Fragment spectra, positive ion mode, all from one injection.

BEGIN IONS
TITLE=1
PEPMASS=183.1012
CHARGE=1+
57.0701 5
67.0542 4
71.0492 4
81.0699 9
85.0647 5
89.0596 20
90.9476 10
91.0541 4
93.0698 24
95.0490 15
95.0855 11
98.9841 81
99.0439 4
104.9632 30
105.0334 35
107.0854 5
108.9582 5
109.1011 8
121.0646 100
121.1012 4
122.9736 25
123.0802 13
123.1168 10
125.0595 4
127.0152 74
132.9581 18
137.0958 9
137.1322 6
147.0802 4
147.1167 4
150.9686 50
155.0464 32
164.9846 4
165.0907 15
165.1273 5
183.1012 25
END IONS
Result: C10H15O3+; most likely C10H14O3 as [M+H]+. No structure assigned. Elutes at 0.1 min.

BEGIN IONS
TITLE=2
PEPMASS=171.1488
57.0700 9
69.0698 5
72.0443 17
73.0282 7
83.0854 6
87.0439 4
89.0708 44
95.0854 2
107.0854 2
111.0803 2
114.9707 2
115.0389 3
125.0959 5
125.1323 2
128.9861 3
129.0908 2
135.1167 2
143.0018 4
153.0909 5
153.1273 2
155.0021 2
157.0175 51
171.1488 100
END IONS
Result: Ion formula probably C9H19N2O+. Elutes at 0.1 min.
Assigned peaks: 57.0700: C4H9+; 69.0698: C5H9+; 72.0443: C3H6NO+ loss of C6H13N; 83.0854: C6H11+ loss of C3H8N2O; 89.0708: C3H9N2O+ loss of C6H10; 107.0854: C8H11+ loss of CH8N2O; 111.0803: C7H11O+ loss of C2H8N2; 125.0959: C8H13O+ loss of CH6N2; 171.1488: C9H19N2O+ (precursor)

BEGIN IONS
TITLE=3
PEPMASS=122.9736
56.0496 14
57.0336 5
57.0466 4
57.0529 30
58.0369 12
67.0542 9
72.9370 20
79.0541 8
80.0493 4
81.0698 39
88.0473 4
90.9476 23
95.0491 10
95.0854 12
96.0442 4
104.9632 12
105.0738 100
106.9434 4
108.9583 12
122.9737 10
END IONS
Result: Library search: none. Formula: undetermined. Mass differences fit H2O to 104.9632, CH4O to 90.9476. Elutes at 0.1 min.

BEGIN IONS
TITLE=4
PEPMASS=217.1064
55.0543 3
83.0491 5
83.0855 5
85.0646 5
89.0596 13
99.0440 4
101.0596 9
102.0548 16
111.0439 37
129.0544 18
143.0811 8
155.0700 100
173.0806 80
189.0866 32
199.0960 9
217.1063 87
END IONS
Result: Tentatively Lactone G (AA-DEG), O=C1CCCCC(=O)OCCOCCO1 or a related isomer (C10H16O5, [M+H]+). Elutes at 0.1 min.
Chance of each structure for C10H16O5 [M+H]+: Lactone G (AA-DEG), O=C1CCCCC(=O)OCCOCCO1 46%; something else 54%
Assigned peaks: 83.0491: C5H7O+; 83.0855: C6H11+; 85.0646: C5H9O+; 89.0596: C4H9O2+; 101.0596: C5H9O2+; 111.0439: C6H7O2+; 129.0544: C6H9O3+ loss of C4H8O2; 155.0700: C8H11O3+ loss of C2H6O2; 173.0806: C8H13O4+ loss of C2H4O; 199.0960: C10H15O4+ loss of H2O; 217.1063: C10H17O5+ (precursor)

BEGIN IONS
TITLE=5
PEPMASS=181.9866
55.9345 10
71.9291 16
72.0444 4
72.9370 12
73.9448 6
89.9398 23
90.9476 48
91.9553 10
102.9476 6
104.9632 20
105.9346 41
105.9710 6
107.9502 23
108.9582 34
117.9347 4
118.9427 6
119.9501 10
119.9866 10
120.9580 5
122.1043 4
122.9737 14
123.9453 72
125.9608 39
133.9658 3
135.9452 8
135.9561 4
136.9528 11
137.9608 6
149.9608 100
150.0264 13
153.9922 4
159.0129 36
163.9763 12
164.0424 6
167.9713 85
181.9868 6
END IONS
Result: Likely inorganic or metal-containing ion. Elutes at 0.2 min.

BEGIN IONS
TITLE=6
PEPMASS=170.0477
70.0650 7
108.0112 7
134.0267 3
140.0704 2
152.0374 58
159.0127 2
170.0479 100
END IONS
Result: [M+H]+ of C4H11NO4S; best candidate, uncertain: 2-(2-hydroxyethylamino)ethanesulfonic acid, O=S(=O)(O)CCNCCO. Likely class: Organic sulfonic acids and derivatives. Elutes at 0.2 min.
Chance of each structure for C4H11NO4S [M+H]+: 2-(2-hydroxyethylamino)ethanesulfonic acid, O=S(=O)(O)CCNCCO 58%; something else 42%
Assigned peaks: 70.0650: C4H8N+ loss of H4O4S; 108.0112: C2H6NO2S+ loss of C2H6O2; 134.0267: C4H8NO2S+ loss of 2 H2O; 152.0374: C4H10NO3S+ loss of H2O; 170.0479: C4H12NO4S+ (precursor)

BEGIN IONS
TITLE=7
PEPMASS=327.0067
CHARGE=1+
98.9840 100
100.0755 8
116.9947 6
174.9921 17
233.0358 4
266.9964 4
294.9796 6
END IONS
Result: Ion formula probably C9H19Cl3O4P+. A better scan would help confirm this. Elutes at 0.2 min.
Chance of each structure for C9H18Cl3O4P [M+H]+: Tris(1-chloro-2-propyl)phosphate, CC(CCl)OP(=O)(OC(C)CCl)OC(C)CCl 15%; bis(1-chloropropan-2-yl) 2-chloropropyl phosphate, CC(Cl)COP(=O)(OC(C)CCl)OC(C)CCl 3%; something else 82%

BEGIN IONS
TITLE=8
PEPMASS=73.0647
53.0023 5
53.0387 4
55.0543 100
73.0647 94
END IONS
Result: C4H9O+; most likely C4H8O as [M+H]+. No structure assigned. Likely class: Organooxygen compounds. Elutes at 0.2 min.
Chance of each structure for C4H8O [M+H]+: Butanone, CCC(C)=O 29%; 2-methylpropanal, CC(C)C=O 11%; something else 60%
Assigned peaks: 55.0543: C4H7+ loss of H2O; 73.0647: C4H9O+ (precursor)

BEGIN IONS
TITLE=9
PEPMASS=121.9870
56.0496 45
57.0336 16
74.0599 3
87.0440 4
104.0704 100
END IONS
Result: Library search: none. Formula: undetermined. Elutes at 0.2 min.

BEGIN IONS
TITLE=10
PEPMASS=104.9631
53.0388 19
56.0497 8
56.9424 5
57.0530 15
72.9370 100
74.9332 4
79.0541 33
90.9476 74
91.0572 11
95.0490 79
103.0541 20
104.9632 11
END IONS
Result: Likely iron adduct ion: FeCH5O2+. Elutes at 0.2 min.

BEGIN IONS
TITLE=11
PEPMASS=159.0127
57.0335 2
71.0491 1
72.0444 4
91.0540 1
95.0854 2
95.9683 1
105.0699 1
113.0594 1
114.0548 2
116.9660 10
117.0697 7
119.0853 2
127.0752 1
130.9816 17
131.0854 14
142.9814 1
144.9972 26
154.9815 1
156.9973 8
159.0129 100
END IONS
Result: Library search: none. Formula: undetermined. Mass differences fit C2H4 to 130.9816, C3H6 to 116.9660. Small ions: 57.0335 C3H5O+. Elutes at 0.2 min.

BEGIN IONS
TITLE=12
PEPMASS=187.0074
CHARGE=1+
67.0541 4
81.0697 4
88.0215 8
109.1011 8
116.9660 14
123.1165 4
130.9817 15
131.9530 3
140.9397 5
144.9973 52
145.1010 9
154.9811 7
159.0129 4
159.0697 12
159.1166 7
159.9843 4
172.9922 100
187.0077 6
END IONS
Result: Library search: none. Formula: undetermined. Mass differences fit C2H2O to 144.9973. Elutes at 0.2 min.

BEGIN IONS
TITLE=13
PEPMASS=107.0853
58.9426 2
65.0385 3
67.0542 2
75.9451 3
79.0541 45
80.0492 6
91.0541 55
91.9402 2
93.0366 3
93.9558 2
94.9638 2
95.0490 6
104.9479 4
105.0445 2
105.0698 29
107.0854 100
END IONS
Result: The ion is C8H11+. A better scan would help confirm this. Elutes at 0.2 min.
Assigned peaks: 65.0385: C5H5+ loss of C3H6; 67.0542: C5H7+ loss of C3H4; 79.0541: C6H7+ loss of C2H4; 91.0541: C7H7+ loss of CH4; 107.0854: C8H11+ (precursor)

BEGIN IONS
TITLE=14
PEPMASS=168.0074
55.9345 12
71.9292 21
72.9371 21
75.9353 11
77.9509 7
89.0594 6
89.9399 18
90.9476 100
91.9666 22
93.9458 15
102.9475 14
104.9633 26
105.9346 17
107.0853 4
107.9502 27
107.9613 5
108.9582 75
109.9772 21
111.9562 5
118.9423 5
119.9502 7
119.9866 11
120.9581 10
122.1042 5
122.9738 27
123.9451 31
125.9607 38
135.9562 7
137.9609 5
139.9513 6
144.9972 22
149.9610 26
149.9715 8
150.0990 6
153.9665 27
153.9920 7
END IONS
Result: Likely inorganic or metal-containing ion. Elutes at 0.2 min.

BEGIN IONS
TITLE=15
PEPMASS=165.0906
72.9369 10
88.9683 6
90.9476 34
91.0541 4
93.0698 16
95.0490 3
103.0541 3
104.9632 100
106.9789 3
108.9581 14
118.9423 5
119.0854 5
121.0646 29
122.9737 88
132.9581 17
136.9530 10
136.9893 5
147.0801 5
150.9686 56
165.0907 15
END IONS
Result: Ion formula probably C10H13O2+. Some main peaks are unassigned, so the spectrum may be mixed. Elutes at 0.2 min.

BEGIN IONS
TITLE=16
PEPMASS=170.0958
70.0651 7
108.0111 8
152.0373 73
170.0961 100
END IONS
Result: Likely calcium adduct ion: CaC6H16N3+. Elutes at 0.2 min.

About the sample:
Instrument: Q Exactive HF
This injection: setting: river, Luxembourg monitoring; material: river surface water; method: LC-HRMS Q Exactive HF, positive mode; extract: solid-phase extraction (HLB disk), acetonitrile/water 10:90
Dataset: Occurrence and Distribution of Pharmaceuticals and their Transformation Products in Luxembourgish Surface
Keywords: non-target screening, MetFrag, open source, cheminformatics, transformation products, HRMS
